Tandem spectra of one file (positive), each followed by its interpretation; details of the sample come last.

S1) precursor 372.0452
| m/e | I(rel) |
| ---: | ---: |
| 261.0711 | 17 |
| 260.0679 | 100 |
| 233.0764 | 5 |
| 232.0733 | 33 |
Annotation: Candidate ion formulas, none certain: C10H19N3O6PS2+, score 0.14. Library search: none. Observed at 33 s.

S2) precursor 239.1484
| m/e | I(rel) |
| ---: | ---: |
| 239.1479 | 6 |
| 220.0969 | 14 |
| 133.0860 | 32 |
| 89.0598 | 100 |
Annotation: Likely pentaethylene glycol, OCCOCCOCCOCCOCCO (C10H22O6, [M+H]+). Likely class: Organooxygen compounds. Observed at 72 s.
Assigned peaks: 89.0598 C4H9O2+ (piece *CCOCCO); 133.0860 C6H13O3+ (piece *CCOCCOCCO); 239.1479 precursor
Candidates for C10H22O6 [M+H]+, with the chance of each: 88% pentaethylene glycol, OCCOCCOCCOCCOCCO; 12% none of these

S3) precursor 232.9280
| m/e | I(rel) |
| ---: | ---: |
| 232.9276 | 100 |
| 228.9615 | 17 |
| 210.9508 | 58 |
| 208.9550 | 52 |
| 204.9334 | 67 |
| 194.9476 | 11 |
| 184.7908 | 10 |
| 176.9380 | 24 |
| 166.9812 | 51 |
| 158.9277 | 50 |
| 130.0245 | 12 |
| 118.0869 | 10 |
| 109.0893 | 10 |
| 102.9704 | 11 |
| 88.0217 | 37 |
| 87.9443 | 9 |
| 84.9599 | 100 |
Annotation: Reads as inorganic or metal-containing ion. Observed at 117 s.

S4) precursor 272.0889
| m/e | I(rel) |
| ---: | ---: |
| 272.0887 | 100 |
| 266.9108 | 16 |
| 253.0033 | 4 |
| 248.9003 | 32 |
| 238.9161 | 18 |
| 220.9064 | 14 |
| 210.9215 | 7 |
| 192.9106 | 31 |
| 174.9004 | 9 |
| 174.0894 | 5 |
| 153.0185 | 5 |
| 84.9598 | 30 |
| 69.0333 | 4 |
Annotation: Reads as inorganic or metal-containing ion. Observed at 50 s.

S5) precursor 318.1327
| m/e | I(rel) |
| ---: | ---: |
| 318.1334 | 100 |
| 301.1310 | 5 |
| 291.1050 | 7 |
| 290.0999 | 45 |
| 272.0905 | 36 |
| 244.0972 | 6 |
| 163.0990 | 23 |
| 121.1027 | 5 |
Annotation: C17H20NO5+; most likely C17H19NO5 as [M+H]+. No structure assigned. Observed at 90 s.
Assigned peaks: 163.0990 C10H13NO+•; 244.0972 C14H14NO3+ loss of C3H6O2; 272.0905 C15H14NO4+ loss of C2H6O; 301.1310 C17H19NO4+•; 318.1334 precursor

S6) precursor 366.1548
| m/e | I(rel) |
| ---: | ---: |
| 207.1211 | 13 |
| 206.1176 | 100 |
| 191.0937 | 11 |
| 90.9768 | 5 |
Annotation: Tentative composition C18H24NO7+. Observed at 106 s.
Assigned peaks: 191.0937 C11H13NO2+•; 206.1176 C12H16NO2+

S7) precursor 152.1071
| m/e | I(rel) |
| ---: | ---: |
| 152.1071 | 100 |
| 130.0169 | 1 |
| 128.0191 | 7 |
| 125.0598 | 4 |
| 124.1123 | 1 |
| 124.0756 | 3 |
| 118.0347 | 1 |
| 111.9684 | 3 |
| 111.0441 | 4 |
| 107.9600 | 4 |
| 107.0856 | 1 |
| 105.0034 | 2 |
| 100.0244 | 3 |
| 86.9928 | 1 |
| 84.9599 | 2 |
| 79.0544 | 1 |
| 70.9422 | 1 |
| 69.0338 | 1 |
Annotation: Tentative composition C9H14NO+. Another ion of the same compound would help confirm this. Observed at 19 s.

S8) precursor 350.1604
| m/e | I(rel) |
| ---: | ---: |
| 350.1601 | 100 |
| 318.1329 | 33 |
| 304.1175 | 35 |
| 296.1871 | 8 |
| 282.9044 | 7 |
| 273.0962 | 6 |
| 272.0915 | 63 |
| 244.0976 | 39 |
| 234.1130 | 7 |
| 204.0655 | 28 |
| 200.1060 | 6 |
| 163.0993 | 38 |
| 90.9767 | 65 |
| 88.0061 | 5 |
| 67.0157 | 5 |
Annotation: C18H24NO6+; most likely C18H23NO6 as [M+H]+. No structure assigned. Observed at 100 s.
Assigned peaks: 163.0993 C10H13NO+•; 200.1060 C13H14NO+; 204.0655 C11H10NO3+; 234.1130 C13H16NO3+; 244.0976 C14H14NO3+; 272.0915 C15H14NO4+ loss of C3H10O2; 304.1175 C16H18NO5+ loss of C2H6O; 318.1329 C17H20NO5+ loss of CH4O; 350.1601 precursor
Candidates for C18H23NO6 [M+H]+, with the chance of each: 26% CCOC(=O)C1(C#N)C(c2ccccc2)C(OC)(OC)C1(OC)OC; 74% none of these

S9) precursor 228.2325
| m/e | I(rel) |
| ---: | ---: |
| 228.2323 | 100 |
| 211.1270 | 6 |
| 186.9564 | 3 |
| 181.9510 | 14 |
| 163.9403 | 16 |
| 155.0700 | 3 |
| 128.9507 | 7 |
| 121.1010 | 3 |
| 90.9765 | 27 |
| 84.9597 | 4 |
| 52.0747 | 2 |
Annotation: Reads as inorganic or metal-containing ion. Observed at 96 s.

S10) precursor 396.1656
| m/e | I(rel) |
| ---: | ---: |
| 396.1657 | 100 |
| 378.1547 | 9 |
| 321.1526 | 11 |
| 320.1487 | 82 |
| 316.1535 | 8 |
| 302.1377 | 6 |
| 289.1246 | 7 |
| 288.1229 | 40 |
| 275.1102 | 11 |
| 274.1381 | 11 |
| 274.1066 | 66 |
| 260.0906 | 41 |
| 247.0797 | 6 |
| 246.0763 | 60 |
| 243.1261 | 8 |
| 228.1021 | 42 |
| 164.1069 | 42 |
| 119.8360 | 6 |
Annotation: Tentative composition C19H26NO8+. Observed at 33 s.
Assigned peaks: 164.1069 C10H14NO+; 228.1021 C14H14NO2+; 246.0763 C13H12NO4+; 260.0906 C14H14NO4+; 274.1066 C15H16NO4+; 288.1229 C16H18NO4+; 302.1377 C17H20NO4+ loss of C2H6O4; 316.1535 C18H22NO4+ loss of CH4O4; 320.1487 C17H22NO5+ loss of C2H4O3; 378.1547 C19H24NO7+ loss of H2O; 396.1657 precursor

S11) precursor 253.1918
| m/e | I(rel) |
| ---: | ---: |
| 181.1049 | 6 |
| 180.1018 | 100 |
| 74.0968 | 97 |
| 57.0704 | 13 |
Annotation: Tentative composition C14H25N2O2+. Observed at 107 s.
Assigned peaks: 57.0704 C4H9+; 74.0968 C4H12N+; 180.1018 C10H14NO2+ loss of C4H11N

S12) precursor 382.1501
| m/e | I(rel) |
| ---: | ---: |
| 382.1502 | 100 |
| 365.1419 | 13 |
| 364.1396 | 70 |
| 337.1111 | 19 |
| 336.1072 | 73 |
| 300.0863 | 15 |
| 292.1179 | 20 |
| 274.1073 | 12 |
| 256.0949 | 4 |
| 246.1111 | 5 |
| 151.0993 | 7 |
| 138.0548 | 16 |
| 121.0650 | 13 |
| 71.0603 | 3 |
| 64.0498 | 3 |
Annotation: C18H24NO8+; most likely C18H23NO8 as [M+H]+. No structure assigned. Observed at 93 s.
Assigned peaks: 121.0650 C8H9O+; 138.0548 C7H8NO2+; 246.1111 C14H16NO3+; 274.1073 C15H16NO4+; 292.1179 C15H18NO5+ loss of C3H6O3; 300.0863 C16H14NO5+ loss of C2H10O3; 336.1072 C16H18NO7+ loss of C2H6O; 364.1396 C18H22NO7+ loss of H2O; 382.1502 precursor

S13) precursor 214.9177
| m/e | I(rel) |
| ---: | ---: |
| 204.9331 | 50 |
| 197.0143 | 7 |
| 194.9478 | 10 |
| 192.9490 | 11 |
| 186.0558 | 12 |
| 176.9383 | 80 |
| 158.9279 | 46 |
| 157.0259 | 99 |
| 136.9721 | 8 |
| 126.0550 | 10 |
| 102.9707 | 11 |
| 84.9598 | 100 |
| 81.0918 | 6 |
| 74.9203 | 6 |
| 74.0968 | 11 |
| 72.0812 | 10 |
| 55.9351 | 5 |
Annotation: Reads as inorganic or metal-containing ion. Observed at 91 s.

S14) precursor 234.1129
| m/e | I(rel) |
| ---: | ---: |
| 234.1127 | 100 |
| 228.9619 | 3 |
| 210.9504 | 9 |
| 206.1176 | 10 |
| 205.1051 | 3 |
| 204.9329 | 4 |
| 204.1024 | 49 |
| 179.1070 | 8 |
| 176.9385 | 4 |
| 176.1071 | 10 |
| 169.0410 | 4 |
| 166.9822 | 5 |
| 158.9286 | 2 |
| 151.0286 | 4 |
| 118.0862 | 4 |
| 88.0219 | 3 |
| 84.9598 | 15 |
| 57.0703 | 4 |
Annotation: C13H16NO3+; most likely C13H15NO3 as [M+H]+. No structure assigned. This scan alone may not settle the call. Observed at 92 s.
Assigned peaks: 57.0703 C4H9+; 118.0862 C5H12NO2+; 176.1071 C11H14NO+ loss of C2H2O2; 179.1070 C11H15O2+ loss of C2HNO; 204.1024 C12H14NO2+ loss of CH2O; 206.1176 C12H16NO2+ loss of CO; 234.1127 precursor
Candidates for C13H15NO3 [M+H]+, with the chance of each: 17% 4-benzyl-3-propanoyl-1,3-oxazolidin-2-one, CCC(=O)N1C(=O)OCC1Cc1ccccc1; 83% none of these

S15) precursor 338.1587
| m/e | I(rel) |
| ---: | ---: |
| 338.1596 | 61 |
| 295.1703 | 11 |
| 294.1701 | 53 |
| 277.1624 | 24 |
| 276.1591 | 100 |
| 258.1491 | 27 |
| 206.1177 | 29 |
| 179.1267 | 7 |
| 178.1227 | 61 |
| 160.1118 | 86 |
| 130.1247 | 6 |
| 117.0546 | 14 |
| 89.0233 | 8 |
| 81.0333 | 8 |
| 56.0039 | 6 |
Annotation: C17H24NO6+; most likely C17H23NO6 as [M+H]+. No structure assigned. Observed at 44 s.
Assigned peaks: 81.0333 C5H5O+; 89.0233 C3H5O3+; 117.0546 C5H9O3+; 160.1118 C11H14N+; 178.1227 C11H16NO+; 206.1177 C12H16NO2+; 258.1491 C16H20NO2+ loss of CH4O4; 276.1591 C16H22NO3+ loss of CH2O3; 294.1701 C16H24NO4+ loss of CO2; 338.1596 precursor

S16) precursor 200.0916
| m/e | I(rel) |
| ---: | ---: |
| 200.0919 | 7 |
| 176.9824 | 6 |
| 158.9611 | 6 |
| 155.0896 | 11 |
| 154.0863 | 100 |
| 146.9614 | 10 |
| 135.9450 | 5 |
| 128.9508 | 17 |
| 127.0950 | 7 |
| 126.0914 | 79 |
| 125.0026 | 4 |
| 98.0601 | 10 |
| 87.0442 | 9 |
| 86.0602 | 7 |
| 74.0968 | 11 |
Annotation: C9H14NO4+; most likely C9H13NO4 as [M+H]+. No structure assigned. Observed at 41 s.
Assigned peaks: 86.0602 C4H8NO+; 87.0442 C4H7O2+; 98.0601 C5H8NO+; 126.0914 C7H12NO+ loss of C2H2O3; 154.0863 C8H12NO2+ loss of CH2O2; 200.0919 precursor
Candidates for C9H13NO4 [M+H]+, with the chance of each: 13% 4-(2,6-dioxopiperidin-1-yl)butanoic acid, O=C(O)CCCN1C(=O)CCCC1=O; 87% none of these

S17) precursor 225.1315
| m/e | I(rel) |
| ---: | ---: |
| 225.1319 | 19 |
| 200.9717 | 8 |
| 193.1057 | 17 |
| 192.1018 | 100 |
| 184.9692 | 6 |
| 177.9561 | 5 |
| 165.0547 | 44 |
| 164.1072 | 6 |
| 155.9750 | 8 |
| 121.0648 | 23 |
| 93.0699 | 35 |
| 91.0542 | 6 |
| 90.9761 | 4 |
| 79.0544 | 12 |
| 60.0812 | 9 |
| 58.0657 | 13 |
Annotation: Composition C12H18NO3+; not identified further. The selected precursor is its M+1 isotope peak. Observed at 26 s.

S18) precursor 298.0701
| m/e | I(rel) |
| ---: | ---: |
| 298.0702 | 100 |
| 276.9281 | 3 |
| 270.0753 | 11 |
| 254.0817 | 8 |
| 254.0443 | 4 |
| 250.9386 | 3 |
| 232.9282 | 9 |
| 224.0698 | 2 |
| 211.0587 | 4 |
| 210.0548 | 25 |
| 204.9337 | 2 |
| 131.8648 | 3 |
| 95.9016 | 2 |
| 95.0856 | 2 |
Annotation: Mass differences fit CO to 270.0753, CO2 to 254.0817. Small ions: 95.0856 C7H11+. No formula scored well. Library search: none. Observed at 40 s.

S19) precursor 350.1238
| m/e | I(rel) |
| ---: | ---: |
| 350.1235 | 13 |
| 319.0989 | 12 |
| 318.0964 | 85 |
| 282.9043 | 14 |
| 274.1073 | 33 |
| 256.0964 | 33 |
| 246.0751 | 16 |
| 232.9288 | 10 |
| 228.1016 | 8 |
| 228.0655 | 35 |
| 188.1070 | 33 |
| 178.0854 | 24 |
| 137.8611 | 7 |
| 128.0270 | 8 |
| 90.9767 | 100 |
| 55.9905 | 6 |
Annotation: C17H20NO7+; most likely C17H19NO7 as [M+H]+. No structure assigned. Observed at 96 s.
Assigned peaks: 178.0854 C10H12NO2+; 188.1070 C12H14NO+; 228.0655 C13H10NO3+; 228.1016 C14H14NO2+; 246.0751 C13H12NO4+; 256.0964 C15H14NO3+ loss of C2H6O4; 274.1073 C15H16NO4+ loss of C2H4O3; 318.0964 C16H16NO6+ loss of CH4O; 350.1235 precursor

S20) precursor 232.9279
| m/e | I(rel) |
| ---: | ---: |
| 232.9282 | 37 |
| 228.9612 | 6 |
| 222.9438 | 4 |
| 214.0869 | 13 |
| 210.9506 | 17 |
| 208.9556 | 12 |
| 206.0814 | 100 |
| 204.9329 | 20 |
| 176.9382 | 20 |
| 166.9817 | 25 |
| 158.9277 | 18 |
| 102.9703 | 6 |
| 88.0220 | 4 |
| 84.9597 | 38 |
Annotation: Reads as inorganic or metal-containing ion. Observed at 82 s.

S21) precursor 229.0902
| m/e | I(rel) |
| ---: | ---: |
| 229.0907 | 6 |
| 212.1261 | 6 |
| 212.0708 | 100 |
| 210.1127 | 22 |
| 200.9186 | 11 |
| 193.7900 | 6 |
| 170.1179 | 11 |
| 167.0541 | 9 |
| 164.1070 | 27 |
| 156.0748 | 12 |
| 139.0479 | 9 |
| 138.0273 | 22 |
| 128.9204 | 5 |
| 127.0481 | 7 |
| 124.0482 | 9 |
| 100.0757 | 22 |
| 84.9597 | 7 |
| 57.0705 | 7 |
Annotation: Mass differences fit C3H9NO2 to 138.0273. Small ions: 57.0705 C4H9+. No formula scored well. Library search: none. Observed at 23 s.

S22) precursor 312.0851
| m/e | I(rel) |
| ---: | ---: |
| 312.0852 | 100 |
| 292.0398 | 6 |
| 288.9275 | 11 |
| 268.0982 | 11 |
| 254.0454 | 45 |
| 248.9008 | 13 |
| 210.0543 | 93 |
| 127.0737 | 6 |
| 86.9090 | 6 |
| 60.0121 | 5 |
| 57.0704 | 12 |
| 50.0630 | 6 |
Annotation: Tentative composition C15H15NNaO5+. Another ion of the same compound would help confirm this. Observed at 83 s.
Assigned peaks: 57.0704 C4H9+; 210.0543 C13H8NO2+; 312.0852 precursor

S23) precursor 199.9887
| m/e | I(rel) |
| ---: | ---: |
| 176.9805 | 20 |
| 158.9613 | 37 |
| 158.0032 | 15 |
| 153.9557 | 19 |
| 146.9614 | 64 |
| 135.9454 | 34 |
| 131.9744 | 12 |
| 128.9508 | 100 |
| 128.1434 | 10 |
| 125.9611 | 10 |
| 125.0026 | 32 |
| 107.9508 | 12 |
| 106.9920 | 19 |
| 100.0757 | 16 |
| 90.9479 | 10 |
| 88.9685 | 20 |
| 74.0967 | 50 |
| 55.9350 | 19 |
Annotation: Reads as inorganic or metal-containing ion. Observed at 98 s.

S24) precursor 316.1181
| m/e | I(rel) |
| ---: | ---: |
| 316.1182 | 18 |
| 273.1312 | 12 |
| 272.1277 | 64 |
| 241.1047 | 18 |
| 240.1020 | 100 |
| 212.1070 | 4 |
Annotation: Tentative composition C17H18NO5+. Observed at 112 s.
Assigned peaks: 212.1070 C14H14NO+; 240.1020 C15H14NO2+ loss of C2H4O3; 272.1277 C16H18NO3+ loss of CO2; 316.1182 precursor

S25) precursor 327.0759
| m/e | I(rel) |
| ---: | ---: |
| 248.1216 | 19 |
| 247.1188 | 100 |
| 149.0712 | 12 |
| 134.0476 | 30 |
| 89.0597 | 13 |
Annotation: Tentative composition C12H15N4O5S+. Observed at 94 s.
Assigned peaks: 89.0597 C4H9O2+; 134.0476 C7H6N2O+•; 149.0712 C8H9N2O+; 247.1188 C12H15N4O2+ loss of SO3

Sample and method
Sample origin: Mus musculus
Mass spectrometer: Q Exactive
Preparation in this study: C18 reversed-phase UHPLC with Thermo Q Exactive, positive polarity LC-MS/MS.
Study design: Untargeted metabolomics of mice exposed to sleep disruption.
Strain: C57BL/6N
Material: standard mix
Run type: standard
Method: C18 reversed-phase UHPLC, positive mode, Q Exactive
Data set: ONR MouseStudy
Repository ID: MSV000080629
